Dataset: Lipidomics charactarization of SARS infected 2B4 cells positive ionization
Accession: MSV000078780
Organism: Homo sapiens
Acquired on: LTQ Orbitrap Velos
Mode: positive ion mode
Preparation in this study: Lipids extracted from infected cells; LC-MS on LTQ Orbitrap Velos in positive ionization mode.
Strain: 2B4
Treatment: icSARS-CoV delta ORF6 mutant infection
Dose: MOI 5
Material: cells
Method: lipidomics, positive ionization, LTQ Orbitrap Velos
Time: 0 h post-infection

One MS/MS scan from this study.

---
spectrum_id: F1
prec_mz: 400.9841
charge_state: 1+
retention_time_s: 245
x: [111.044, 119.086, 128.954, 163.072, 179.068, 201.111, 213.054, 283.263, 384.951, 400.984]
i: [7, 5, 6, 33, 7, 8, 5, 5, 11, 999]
Small ions: 119.086 C9H11+, 111.044 C6H7O2+.
